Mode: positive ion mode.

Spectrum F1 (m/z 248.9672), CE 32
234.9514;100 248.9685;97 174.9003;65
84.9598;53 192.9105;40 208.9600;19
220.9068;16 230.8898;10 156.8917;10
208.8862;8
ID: Reads as inorganic or metal-containing ion. Confidence 0.80. The spectrum may be mixed. RT = 0.3 min

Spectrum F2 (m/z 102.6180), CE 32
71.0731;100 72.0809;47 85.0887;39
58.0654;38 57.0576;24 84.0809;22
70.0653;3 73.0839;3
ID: Unassigned. The spectrum may be mixed. RT = 0.5 min

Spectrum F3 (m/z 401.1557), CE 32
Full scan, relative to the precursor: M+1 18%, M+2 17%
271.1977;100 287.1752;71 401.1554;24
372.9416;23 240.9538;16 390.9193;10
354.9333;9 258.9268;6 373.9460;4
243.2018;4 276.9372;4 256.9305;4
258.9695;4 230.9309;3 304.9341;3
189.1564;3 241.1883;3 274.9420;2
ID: Tentative formulas, best first: C18H29N2O4S2+ 0.08. RT = 0.5 min

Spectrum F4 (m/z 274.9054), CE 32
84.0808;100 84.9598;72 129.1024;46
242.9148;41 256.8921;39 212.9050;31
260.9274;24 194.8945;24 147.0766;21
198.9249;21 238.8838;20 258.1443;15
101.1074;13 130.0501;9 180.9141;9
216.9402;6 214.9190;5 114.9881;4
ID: Not annotated. The spectrum may be mixed. RT = 0.5 min

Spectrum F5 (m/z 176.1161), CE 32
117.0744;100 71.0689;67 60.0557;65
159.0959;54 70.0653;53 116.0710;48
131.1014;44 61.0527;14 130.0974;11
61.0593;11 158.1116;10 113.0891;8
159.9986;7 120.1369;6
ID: Small ions: 116.0710 C5H10NO2+, 70.0653 C4H8N+. The spectrum may be mixed. RT = 0.6 min

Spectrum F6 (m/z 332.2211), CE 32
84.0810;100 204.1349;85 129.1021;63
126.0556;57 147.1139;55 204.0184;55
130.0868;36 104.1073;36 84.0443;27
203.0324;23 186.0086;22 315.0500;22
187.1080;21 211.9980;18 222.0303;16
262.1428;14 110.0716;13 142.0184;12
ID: Small ions: 130.0868 C6H12NO2+, 129.1021 C6H13N2O+, 126.0556 C6H8NO2+, 110.0716 C5H8N3+, 104.1073 C5H14NO+, 84.0810 C5H10N+, 84.0443 C4H6NO+. RT = 0.6 min

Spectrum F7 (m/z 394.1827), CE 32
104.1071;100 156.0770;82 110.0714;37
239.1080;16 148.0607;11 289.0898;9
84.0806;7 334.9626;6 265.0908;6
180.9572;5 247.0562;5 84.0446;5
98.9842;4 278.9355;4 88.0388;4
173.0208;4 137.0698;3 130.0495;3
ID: Small ions: 156.0770 C6H10N3O2+, 148.0607 C5H10NO4+, 110.0714 C5H8N3+, 104.1071 C5H14NO+, 84.0806 C5H10N+. RT = 0.6 min

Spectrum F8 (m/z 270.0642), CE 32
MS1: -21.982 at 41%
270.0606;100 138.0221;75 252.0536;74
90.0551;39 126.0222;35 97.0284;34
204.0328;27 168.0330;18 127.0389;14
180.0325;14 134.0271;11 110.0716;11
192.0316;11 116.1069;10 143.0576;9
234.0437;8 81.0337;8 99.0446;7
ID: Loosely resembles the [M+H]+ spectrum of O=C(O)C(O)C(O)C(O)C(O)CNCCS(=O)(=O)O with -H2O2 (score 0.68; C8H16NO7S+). Losses from the precursor: H2O to 252.0536, 2 H2O to 234.0437, C5H8O4 to 138.0221. Small ions: 127.0389 C6H7O3+, 116.1069 C6H14NO+, 110.0716 C5H8N3+, 99.0446 C5H7O2+, 97.0284 C5H5O2+, 90.0551 C3H8NO2+, 81.0337 C5H5O+. RT = 0.7 min

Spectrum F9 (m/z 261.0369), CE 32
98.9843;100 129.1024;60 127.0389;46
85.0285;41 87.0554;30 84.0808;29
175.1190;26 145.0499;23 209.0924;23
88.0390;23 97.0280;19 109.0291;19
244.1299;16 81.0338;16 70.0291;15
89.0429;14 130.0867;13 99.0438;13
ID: Losses from the precursor: C6H10O5 to 98.9843. Small ions: 127.0389 C6H7O3+, 109.0291 C6H5O2+, 88.0390 C3H6NO2+, 87.0554 C3H7N2O+, 85.0285 C4H5O2+, 84.0808 C5H10N+, 81.0338 C5H5O+, 70.0291 C3H4NO+. The spectrum may be mixed. RT = 0.7 min

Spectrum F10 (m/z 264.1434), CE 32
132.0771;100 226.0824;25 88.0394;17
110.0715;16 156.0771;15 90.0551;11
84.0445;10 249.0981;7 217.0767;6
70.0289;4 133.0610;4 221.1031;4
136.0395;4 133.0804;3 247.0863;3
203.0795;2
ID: Small ions: 156.0771 C6H10N3O2+, 110.0715 C5H8N3+, 90.0551 C3H8NO2+, 88.0394 C3H6NO2+, 84.0445 C4H6NO+. The spectrum may be mixed. RT = 0.7 min

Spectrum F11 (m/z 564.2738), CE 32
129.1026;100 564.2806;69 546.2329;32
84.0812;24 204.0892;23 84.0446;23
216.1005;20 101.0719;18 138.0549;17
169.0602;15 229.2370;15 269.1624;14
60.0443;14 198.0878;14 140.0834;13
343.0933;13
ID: Small ions: 138.0549 C7H8NO2+, 129.1026 C6H13N2O+, 84.0812 C5H10N+, 84.0446 C4H6NO+, 60.0443 C2H6NO+. RT = 0.7 min

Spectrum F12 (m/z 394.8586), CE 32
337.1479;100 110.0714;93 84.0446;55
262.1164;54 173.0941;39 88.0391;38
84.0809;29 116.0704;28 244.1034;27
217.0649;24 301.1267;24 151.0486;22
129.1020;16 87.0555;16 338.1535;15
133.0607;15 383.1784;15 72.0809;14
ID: Small ions: 129.1020 C6H13N2O+, 116.0704 C5H10NO2+, 110.0714 C5H8N3+, 88.0391 C3H6NO2+, 87.0555 C3H7N2O+, 84.0809 C5H10N+, 84.0446 C4H6NO+, 72.0809 C4H10N+. The spectrum may be mixed. RT = 0.9 min

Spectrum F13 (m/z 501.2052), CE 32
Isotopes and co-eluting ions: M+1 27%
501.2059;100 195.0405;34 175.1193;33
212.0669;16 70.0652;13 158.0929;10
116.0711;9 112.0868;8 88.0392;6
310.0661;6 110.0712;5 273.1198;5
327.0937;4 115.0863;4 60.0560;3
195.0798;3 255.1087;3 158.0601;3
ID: Small ions: 116.0711 C5H10NO2+, 115.0863 C5H11N2O+, 112.0868 C5H10N3+, 110.0712 C5H8N3+, 88.0392 C3H6NO2+, 70.0652 C4H8N+. RT = 1.0 min

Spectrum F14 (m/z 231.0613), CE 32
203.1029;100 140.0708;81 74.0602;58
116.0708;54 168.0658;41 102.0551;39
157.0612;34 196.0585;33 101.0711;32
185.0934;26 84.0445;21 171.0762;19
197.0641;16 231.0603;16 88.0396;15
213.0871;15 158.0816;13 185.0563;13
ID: Losses from the precursor: C2H2O3 to 157.0612. Small ions: 171.0762 C7H11N2O3+, 168.0658 C8H10NO3+, 157.0612 C6H9N2O3+, 116.0708 C5H10NO2+, 102.0551 C4H8NO2+, 101.0711 C4H9N2O+, 84.0445 C4H6NO+, 74.0602 C3H8NO+. The spectrum may be mixed. RT = 1.1 min

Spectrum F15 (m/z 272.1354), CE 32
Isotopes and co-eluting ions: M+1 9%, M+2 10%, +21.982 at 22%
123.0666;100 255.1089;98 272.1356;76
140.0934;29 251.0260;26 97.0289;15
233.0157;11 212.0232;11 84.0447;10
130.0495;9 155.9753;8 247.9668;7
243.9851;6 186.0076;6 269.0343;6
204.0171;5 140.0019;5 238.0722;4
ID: Tentative formulas, best first: C10H18N5O4+ 0.82. Top candidate: [M+H]+ of C10H17N5O4. Losses from the precursor: NH3 to 255.1089, C5H8O4 to 140.0934. Small ions: 140.0934 C5H10N5+, 123.0666 C5H7N4+, 84.0447 C4H6NO+. RT = 1.4 min

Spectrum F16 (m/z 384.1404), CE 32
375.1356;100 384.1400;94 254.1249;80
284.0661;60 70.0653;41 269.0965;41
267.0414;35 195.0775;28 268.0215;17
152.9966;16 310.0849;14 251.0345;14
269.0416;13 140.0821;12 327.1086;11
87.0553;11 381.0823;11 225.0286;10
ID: Small ions: 140.0821 C6H10N3O+, 87.0553 C3H7N2O+, 70.0653 C4H8N+. RT = 1.6 min

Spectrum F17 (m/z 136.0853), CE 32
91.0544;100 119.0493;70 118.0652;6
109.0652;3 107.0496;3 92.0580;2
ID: Small ions: 91.0544 C7H7+. The spectrum may be mixed. RT = 1.6 min

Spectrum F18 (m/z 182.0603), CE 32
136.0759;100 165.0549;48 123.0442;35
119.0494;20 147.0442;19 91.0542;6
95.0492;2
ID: Not annotated. The spectrum may be mixed. RT = 1.6 min

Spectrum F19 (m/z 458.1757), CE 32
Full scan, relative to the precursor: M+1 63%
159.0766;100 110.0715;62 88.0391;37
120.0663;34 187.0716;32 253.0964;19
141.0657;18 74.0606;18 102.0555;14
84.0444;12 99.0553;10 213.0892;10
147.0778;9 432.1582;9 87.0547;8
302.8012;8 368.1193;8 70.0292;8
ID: Small ions: 159.0766 C6H11N2O3+, 141.0657 C6H9N2O2+, 110.0715 C5H8N3+, 102.0555 C4H8NO2+, 99.0553 C4H7N2O+, 88.0391 C3H6NO2+, 84.0444 C4H6NO+, 74.0606 C3H8NO+. RT = 1.7 min

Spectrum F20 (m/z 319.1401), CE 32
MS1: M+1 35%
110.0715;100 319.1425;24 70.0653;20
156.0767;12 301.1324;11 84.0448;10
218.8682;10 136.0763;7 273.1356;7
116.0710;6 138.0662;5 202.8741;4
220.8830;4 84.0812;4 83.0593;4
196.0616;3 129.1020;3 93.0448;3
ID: Tentatively histidyltyrosine, NC(Cc1cnc[nH]1)C(=O)NC(Cc1ccc(O)cc1)C(=O)O or a related isomer (C15H18N4O4, [M+H]+). Class: Carboxylic acids and derivatives. Confidence 0.52. RT = 1.7 min.
Chance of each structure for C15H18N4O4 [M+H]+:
histidyltyrosine, NC(Cc1cnc[nH]1)C(=O)NC(Cc1ccc(O)cc1)C(=O)O 0.35
other 0.65

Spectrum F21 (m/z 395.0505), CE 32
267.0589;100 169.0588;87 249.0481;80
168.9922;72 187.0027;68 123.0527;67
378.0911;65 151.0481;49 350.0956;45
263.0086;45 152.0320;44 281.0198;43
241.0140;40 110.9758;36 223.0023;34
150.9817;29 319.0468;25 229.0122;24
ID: Losses from the precursor: C5H8O4 to 263.0086. The spectrum may be mixed. RT = 1.8 min

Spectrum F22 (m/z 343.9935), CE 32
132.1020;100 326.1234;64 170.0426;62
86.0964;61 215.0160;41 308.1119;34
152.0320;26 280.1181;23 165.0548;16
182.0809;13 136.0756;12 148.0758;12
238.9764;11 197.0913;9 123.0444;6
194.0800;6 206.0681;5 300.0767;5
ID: Small ions: 136.0756 C8H10NO+, 132.1020 C6H14NO2+, 123.0444 C7H7O2+, 86.0964 C5H12N+. The spectrum may be mixed. RT = 1.8 min

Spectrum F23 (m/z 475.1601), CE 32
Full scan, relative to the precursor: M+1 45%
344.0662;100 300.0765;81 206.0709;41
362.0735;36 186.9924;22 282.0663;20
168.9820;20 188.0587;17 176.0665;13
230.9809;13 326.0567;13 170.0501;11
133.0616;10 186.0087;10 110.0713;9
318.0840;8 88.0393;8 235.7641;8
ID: Small ions: 110.0713 C5H8N3+, 88.0393 C3H6NO2+. RT = 1.9 min

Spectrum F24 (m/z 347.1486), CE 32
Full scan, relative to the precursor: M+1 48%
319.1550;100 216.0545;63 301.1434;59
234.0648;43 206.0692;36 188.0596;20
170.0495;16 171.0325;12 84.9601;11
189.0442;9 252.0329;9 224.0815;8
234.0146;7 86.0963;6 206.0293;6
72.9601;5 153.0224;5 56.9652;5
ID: Losses from the precursor: CO to 319.1550, CH2O2 to 301.1434. Small ions: 86.0963 C5H12N+. RT = 1.9 min

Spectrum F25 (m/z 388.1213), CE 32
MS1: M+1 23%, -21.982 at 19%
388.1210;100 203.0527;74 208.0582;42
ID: Tentative composition C14H23NNaO10+. Confidence 0.89. RT = 2.1 min

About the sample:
Mass spectrometer: Thermo Q Exactive HF-X Orbitrap
Run type: pooled QC
This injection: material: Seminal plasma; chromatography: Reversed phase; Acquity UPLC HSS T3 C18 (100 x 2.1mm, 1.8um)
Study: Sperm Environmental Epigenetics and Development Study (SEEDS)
